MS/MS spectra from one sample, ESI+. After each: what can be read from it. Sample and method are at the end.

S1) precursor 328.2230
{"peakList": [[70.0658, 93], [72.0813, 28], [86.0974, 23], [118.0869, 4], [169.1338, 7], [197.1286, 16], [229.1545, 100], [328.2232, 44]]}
Tentatively Diprotin B, CC(C)CC(NC(=O)C1CCCN1C(=O)C(N)C(C)C)C(=O)O or a related isomer (C16H29N3O4, [M+H]+). Class: Carboxylic acids and derivatives. (p = 0.52). Elutes at 3.8 min.
Assigned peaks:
- 328.2232 precursor
- 229.1545 C11H21N2O3+ (loss of C5H9NO)
- 197.1286 C10H17N2O2+
- 169.1338 C9H17N2O+
- 118.0869 C5H12NO2+
- 86.0974 C5H12N+
- 72.0813 C4H10N+
- 70.0658 C4H8N+
Candidates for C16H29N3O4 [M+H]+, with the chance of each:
- Diprotin B, CC(C)CC(NC(=O)C1CCCN1C(=O)C(N)C(C)C)C(=O)O, p=30%
- CCC(C)C(NC(=O)C1CCCN1C(=O)C(N)C(C)C)C(=O)O, p=11%
- other, p=59%

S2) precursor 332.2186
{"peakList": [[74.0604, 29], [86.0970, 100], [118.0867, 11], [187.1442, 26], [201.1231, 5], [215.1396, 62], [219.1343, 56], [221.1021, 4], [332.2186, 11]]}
Tentatively Ile-Thr-Val, CCC(C)C(N)C(=O)NC(C(=O)NC(C(=O)O)C(C)C)C(C)O or a related isomer (C15H29N3O5, [M+H]+). Class: Polypeptides. (p = 0.52). Elutes at 4.0 min.
Assigned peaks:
- 332.2186 precursor
- 219.1343 C9H19N2O4+
- 215.1396 C10H19N2O3+
- 201.1231 C9H17N2O3+
- 187.1442 C9H19N2O2+
- 118.0867 C5H12NO2+
- 86.0970 C5H12N+
- 74.0604 C3H8NO+
Candidates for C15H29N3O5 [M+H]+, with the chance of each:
- Ile-Thr-Val, CCC(C)C(N)C(=O)NC(C(=O)NC(C(=O)O)C(C)C)C(C)O, p=41%
- Leu-Thr-Val, CC(C)CC(N)C(=O)NC(C(=O)NC(C(=O)O)C(C)C)C(C)O, p=7%
- other, p=52%

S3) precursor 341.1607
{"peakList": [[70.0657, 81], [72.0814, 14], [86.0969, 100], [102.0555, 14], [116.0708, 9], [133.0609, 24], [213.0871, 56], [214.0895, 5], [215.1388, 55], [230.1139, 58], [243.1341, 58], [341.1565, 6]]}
By mass alone: 116.0708 C5H10NO2+, 102.0555 C4H8NO2+, 86.0969 C5H12N+, 72.0814 C4H10N+, 70.0657 C4H8N+. Often a marker: 86.0969 (leucine or isoleucine immonium), 70.0657 (proline immonium); isomers are possible. Elutes at 5.8 min.

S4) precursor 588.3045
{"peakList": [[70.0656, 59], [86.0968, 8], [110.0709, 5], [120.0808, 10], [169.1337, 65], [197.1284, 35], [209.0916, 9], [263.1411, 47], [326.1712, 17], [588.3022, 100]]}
Tentatively CC(C)C(NC(=O)C1CCCN1)C(=O)NC(CCC(=O)O)C(=O)N1CCCC1C(=O)NC(Cc1ccccc1)C(=O)O or a related isomer (C29H41N5O8, [M+H]+). (p = 0.52). Elutes at 5.9 min.
Assigned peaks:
- 588.3022 precursor
- 326.1712 C15H24N3O5+
- 263.1411 C17H17N3+•
- 209.0916 C10H13N2O3+
- 197.1284 C10H17N2O2+
- 169.1337 C9H17N2O+
- 120.0808 C8H10N+
- 110.0709 C5H8N3+
- 86.0968 C5H12N+
- 70.0656 C4H8N+
Candidates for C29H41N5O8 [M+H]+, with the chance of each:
- CC(C)C(NC(=O)C1CCCN1)C(=O)NC(CCC(=O)O)C(=O)N1CCCC1C(=O)NC(Cc1ccccc1)C(=O)O, p=39%
- CC(C)C(N)C(=O)N1CCCC1C(=O)NC(CCC(=O)O)C(=O)N1CCCC1C(=O)NC(Cc1ccccc1)C(=O)O (in silico), p=6%
- other, p=55%

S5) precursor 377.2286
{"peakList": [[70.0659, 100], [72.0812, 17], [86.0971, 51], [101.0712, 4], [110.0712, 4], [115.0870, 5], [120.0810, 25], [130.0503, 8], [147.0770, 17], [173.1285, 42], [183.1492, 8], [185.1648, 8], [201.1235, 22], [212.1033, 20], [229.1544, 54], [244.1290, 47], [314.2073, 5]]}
Ion formula probably C17H33N2O7+. This spectrum alone may not be enough to confirm it. (p = 0.66). Elutes at 6.0 min.
Assigned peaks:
- 229.1544 C11H21N2O3+
- 212.1033 C11H16O4+•
- 201.1235 C9H17N2O3+
- 185.1648 C10H21N2O+
- 183.1492 C10H19N2O+
- 173.1285 C8H17N2O2+
- 147.0770 C5H11N2O3+
- 130.0503 C5H8NO3+
- 120.0810 C8H10N+
- 115.0870 C5H11N2O+
- 101.0712 C4H9N2O+
- 86.0971 C5H12N+
- 72.0812 C4H10N+
- 70.0659 C4H8N+

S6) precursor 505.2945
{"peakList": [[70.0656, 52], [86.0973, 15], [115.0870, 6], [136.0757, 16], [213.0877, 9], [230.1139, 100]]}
By mass alone: 115.0870 C5H11N2O+, 86.0973 C5H12N+, 70.0656 C4H8N+. Often a marker: 70.0656 (proline immonium); isomers are possible. Elutes at 6.4 min.

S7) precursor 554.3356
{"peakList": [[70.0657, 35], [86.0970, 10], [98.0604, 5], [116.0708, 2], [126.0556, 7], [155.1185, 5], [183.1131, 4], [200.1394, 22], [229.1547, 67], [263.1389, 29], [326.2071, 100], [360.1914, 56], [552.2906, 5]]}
By mass alone: 155.1185 C8H15N2O+, 126.0556 C6H8NO2+, 86.0970 C5H12N+, 70.0657 C4H8N+. Often a marker: 70.0657 (proline immonium); isomers are possible. Elutes at 6.5 min.

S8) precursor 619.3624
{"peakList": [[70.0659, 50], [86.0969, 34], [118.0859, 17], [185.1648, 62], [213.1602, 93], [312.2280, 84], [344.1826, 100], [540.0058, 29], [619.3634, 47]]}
By mass alone: 118.0859 C5H12NO2+, 86.0969 C5H12N+, 70.0659 C4H8N+. Often a marker: 86.0969 (leucine or isoleucine immonium), 70.0659 (proline immonium); isomers are possible. Elutes at 8.5 min.

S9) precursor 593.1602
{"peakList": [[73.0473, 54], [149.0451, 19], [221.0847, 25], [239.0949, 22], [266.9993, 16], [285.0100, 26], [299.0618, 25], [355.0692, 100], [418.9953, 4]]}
Likely siloxane background ion. (p = 0.95). Elutes at 18.4 min.

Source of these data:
Instrument: impact II
Run details: medium: seawater medium A; run type: medium control
Project: Bacterial Isolates from Scleractinia Coral
